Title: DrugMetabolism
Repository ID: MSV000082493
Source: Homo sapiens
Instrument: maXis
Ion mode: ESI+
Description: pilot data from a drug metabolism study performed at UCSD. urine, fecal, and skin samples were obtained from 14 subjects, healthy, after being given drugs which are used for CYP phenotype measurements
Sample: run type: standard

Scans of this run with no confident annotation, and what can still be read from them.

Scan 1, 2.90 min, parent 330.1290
330.1285 : 100% = C17H20N3O2S+ (precursor); 328.1115 : 40%; 316.1046 : 2%; 300.1663 : 4%; 298.1552 : 5% = C17H20N3O2+ (loss of S); 297.1425 : 9%; 284.1407 : 3% = C16H18N3O2+ (loss of CH2S); 283.1297 : 5%; 281.1111 : 2%; 269.1296 : 5% = C16H17N2O2+ (loss of CH3NS); 255.1164 : 3%; 183.0672 : 5%; 182.0640 : 52% = C9H12NOS+ from *SCc1ncc(C)c(OC)c1C; 168.1031 : 5%; 166.0320 : 6% = C8H8NOS+; 152.0921 : 5%; 151.0995 : 9%; 150.0910 : 19% = C9H12NO+ from *Cc1ncc(C)c(OC)c1C; 149.0697 : 16% = C8H9N2O+ from *c1nc2ccc(OC)cc2[nH]1; 134.0490 : 3%; 120.0803 : 3% = C8H10N+
Identity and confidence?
[M+H]+ of C17H19N3O2S, probably Ufiprazole, COc1ccc2nc(SCc3ncc(C)c(OC)c3C)[nH]c2c1. Likely class: Benzimidazoles.
Candidates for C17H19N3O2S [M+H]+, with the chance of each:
  Ufiprazole, COc1ccc2nc(SCc3ncc(C)c(OC)c3C)[nH]c2c1: 0.90
  other: 0.10

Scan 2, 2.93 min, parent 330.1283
330.1284 : 100% = C17H20N3O2S+ (precursor); 328.1141 : 16%; 300.1571 : 3%; 299.1541 : 2%; 298.1542 : 4% = C17H20N3O2+ (loss of S); 297.1440 : 11%; 296.1366 : 3% = C17H18N3O2+ (loss of H2S); 282.1175 : 3%; 271.1422 : 3% = C16H19N2O2+ (loss of CHNS); 184.0656 : 3%; 183.0670 : 5%; 182.0638 : 51% = C9H12NOS+ from *SCc1ncc(C)c(OC)c1C; 168.1066 : 7%; 166.0371 : 6%; 152.0932 : 4%; 151.1006 : 6%; 150.0923 : 21%; 149.0687 : 6% = C8H9N2O+ from *c1nc2ccc(OC)cc2[nH]1; 136.0758 : 5% = C8H10NO+ from *c1ncc(C)c(OC)c1C; 120.0809 : 6% = C8H10N+; 83.0191 : 2%
What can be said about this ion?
[M+H]+ of C17H19N3O2S, probably Ufiprazole, COc1ccc2nc(SCc3ncc(C)c(OC)c3C)[nH]c2c1. Likely class: Benzimidazoles.
Candidates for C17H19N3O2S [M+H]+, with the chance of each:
  Ufiprazole, COc1ccc2nc(SCc3ncc(C)c(OC)c3C)[nH]c2c1: 0.89
  other: 0.11

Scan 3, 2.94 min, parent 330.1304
330.1270 : 100% = C17H20N3O2S+ (precursor); 328.1105 : 69%; 326.0959 : 3%; 314.0941 : 5% = C16H16N3O2S+ (loss of CH4); 313.0887 : 3%; 313.0575 : 3%; 298.1491 : 10%; 297.1468 : 9%; 295.1396 : 7%; 283.1227 : 3%; 282.1288 : 5%; 280.1076 : 5%; 269.0559 : 3%; 254.1201 : 3%; 252.1111 : 5% = C15H14N3O+ (loss of C2H6OS); 182.0643 : 60% = C9H12NOS+ from *SCc1ncc(C)c(OC)c1C; 181.0658 : 3%; 181.0420 : 3% = C8H9N2OS+ from *Sc1nc2ccc(OC)cc2[nH]1; 169.1059 : 3%; 168.1031 : 4%; 166.0343 : 5%; 151.0999 : 9%; 150.0905 : 34% = C9H12NO+ from *Cc1ncc(C)c(OC)c1C; 149.0712 : 18% = C8H9N2O+ from *c1nc2ccc(OC)cc2[nH]1; 136.0751 : 4% = C8H10NO+ from *c1ncc(C)c(OC)c1C; 121.0865 : 3%
Which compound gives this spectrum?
[M+H]+ of C17H19N3O2S, probably Ufiprazole, COc1ccc2nc(SCc3ncc(C)c(OC)c3C)[nH]c2c1. Likely class: Benzimidazoles.
Candidates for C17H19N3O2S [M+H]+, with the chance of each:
  Ufiprazole, COc1ccc2nc(SCc3ncc(C)c(OC)c3C)[nH]c2c1: 0.89
  other: 0.11

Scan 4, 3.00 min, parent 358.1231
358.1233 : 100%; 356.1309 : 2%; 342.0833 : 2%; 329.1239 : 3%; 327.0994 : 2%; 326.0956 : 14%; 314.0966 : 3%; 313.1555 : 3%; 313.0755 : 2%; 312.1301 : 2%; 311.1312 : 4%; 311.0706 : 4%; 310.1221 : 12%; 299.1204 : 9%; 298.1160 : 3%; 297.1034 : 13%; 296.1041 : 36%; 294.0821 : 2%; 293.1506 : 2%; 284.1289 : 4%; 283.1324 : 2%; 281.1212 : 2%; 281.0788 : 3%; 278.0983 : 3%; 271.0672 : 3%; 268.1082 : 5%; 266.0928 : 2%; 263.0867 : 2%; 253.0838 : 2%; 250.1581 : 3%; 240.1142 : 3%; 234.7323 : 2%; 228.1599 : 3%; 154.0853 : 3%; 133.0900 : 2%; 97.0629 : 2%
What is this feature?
Best ion formula, uncertain: C18H20N3O3S+.

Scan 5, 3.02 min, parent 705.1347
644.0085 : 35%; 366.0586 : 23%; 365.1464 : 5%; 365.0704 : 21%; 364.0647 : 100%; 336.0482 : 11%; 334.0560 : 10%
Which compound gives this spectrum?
[2M+Na]+ of C18H13ClFN3O, probably alpha-Hydroxymidazolam, OCc1ncc2n1-c1ccc(Cl)cc1C(c1ccccc1F)=NC2. Likely class: Benzodiazepines. This ion alone may not settle the call.

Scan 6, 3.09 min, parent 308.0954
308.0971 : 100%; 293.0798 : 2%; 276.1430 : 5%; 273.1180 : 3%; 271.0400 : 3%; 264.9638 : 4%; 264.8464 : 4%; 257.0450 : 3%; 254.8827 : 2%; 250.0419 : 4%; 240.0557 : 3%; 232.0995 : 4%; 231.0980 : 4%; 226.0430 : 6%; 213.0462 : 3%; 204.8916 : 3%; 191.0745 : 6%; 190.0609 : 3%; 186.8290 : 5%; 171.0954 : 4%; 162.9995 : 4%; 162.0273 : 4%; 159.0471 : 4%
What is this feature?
Best ion formula, uncertain: C18H15ClN3+. A better scan would help confirm this.

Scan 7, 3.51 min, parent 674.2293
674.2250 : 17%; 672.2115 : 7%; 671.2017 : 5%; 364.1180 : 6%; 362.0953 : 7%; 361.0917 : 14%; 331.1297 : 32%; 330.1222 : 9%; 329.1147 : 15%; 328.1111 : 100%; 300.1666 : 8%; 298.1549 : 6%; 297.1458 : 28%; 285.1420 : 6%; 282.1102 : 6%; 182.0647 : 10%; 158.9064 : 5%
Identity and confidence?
Formula candidates: C29H40NO17+ (score 0.41, explains 91%). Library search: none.

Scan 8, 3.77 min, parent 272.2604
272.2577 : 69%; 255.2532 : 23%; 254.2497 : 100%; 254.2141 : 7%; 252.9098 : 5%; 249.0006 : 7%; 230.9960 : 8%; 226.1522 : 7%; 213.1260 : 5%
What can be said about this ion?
Ion formula C16H34NO2+; adduct and structure open. A better scan would help confirm this.

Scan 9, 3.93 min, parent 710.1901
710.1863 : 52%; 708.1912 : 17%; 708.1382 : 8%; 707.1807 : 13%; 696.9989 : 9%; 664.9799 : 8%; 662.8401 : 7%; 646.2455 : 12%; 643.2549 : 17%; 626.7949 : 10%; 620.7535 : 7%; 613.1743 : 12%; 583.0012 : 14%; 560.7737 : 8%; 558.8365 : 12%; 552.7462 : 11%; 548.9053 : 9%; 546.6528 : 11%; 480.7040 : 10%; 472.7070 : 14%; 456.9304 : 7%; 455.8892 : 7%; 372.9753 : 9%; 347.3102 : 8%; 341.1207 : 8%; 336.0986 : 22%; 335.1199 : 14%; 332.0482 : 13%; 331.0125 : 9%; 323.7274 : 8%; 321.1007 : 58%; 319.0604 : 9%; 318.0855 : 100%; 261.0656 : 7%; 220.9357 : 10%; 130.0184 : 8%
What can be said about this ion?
Formula candidates: C31H36NO18+ (score 0.15, explains 44%). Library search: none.

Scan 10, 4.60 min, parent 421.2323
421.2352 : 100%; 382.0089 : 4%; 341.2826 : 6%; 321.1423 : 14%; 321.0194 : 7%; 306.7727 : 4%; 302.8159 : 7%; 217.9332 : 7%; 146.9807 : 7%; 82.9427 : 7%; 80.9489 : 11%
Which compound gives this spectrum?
Tentatively Tri(butoxyethyl)phosphate, CCCCOCCOP(=O)(OCCOCCCC)OCCOCCCC (C18H39O7P, [M+Na]+).

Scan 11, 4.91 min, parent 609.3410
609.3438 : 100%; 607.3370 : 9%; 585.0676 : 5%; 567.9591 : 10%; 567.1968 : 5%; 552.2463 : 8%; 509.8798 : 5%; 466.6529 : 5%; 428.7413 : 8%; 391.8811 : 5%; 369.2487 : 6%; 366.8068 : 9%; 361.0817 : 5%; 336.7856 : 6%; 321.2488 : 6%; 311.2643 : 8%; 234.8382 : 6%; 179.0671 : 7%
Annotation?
Ion formula C34H50NaO8+; adduct and structure open. This ion alone may not settle the call.

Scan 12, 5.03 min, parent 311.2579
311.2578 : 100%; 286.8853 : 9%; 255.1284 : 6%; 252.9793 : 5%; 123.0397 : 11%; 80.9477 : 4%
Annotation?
Ion formula C19H35O3+; adduct and structure open. A better scan would help confirm this.

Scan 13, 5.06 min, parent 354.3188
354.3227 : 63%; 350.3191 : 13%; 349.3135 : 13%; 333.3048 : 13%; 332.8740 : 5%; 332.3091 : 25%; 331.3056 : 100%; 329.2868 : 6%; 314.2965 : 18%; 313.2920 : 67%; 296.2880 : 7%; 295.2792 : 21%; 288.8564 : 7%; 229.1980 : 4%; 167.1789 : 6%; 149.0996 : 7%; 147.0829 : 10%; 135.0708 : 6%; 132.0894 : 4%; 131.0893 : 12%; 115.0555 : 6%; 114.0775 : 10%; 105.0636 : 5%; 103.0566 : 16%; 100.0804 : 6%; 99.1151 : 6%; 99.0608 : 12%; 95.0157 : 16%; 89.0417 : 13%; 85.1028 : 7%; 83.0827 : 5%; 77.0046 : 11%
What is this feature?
Low-mass fragments fit 167.1789 C12H23+, 99.1151 C7H15+. Formula: undetermined. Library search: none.

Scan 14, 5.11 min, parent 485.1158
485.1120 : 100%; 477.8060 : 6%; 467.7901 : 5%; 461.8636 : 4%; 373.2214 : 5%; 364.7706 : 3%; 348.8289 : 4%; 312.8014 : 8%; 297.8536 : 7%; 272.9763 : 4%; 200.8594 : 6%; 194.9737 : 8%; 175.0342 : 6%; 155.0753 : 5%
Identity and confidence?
Best ion formula, uncertain: C23H21F3N2NaO3S+. This ion alone may not settle the call.

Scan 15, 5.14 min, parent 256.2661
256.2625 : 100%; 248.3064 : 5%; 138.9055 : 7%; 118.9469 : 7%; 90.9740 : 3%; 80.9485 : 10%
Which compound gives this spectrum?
Best ion formula, uncertain: C16H34NO+. A better scan would help confirm this.

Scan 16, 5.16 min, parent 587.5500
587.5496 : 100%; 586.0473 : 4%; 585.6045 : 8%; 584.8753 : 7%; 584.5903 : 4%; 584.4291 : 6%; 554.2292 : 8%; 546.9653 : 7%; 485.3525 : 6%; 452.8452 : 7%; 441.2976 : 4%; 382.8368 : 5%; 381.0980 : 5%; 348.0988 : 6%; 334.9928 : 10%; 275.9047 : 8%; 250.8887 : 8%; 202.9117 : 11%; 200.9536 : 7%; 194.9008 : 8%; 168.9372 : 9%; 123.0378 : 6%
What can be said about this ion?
Best ion formula, uncertain: C36H72N2NaO2+. This ion alone may not settle the call.
